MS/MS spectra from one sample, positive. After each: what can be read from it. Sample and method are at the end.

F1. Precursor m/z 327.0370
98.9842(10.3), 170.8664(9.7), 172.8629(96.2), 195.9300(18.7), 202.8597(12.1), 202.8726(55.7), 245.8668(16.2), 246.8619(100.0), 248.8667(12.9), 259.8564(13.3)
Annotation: Reads as inorganic or metal-containing ion. (p = 0.65). Eluted at 9.0 min.

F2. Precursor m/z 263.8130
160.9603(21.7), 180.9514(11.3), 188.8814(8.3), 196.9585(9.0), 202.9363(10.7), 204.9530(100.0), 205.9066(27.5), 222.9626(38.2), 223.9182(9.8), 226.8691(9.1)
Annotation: Reads as inorganic or metal-containing ion. (p = 0.65). Eluted at 8.9 min.

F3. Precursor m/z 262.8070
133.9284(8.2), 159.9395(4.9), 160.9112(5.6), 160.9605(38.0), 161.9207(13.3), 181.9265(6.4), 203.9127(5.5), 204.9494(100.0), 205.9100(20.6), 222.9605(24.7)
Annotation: Reads as inorganic or metal-containing ion. (p = 0.80). Eluted at 8.8 min.

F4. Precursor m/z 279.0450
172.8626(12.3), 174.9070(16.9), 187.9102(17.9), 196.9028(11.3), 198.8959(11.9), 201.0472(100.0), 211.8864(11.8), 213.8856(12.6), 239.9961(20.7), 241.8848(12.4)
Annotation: Reads as inorganic or metal-containing ion. (p = 0.65). Eluted at 8.8 min.

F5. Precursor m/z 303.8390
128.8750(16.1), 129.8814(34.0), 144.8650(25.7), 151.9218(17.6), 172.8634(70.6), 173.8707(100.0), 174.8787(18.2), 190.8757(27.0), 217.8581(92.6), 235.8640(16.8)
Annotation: Reads as inorganic or metal-containing ion. (p = 0.80). Eluted at 8.8 min.

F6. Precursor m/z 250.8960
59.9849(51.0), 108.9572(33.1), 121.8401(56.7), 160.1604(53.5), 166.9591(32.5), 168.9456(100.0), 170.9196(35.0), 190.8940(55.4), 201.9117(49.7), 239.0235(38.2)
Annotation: Reads as inorganic or metal-containing ion. (p = 0.65). Eluted at 8.8 min.

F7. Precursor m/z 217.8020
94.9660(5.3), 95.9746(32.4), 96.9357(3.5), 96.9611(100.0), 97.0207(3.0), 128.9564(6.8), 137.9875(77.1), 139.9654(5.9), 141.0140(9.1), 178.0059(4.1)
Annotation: Reads as inorganic or metal-containing ion. (p = 0.65). Eluted at 8.8 min.

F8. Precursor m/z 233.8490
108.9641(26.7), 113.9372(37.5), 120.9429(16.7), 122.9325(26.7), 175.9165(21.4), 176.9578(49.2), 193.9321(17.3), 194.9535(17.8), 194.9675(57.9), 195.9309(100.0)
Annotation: Best ion formula, uncertain: C4BrCl2NNa+. Some main peaks are unassigned, so the spectrum may be mixed. Eluted at 8.8 min.

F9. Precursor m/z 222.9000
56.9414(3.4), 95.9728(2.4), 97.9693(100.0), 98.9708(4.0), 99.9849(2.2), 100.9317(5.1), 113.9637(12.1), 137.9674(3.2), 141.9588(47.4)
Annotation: Reads as inorganic or metal-containing ion. (p = 0.80). Eluted at 8.8 min.

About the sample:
Organism listed for the study: Lecanicillium psalliotae
Instrument: Xevo TQ MS
This injection: strain: H35
Title: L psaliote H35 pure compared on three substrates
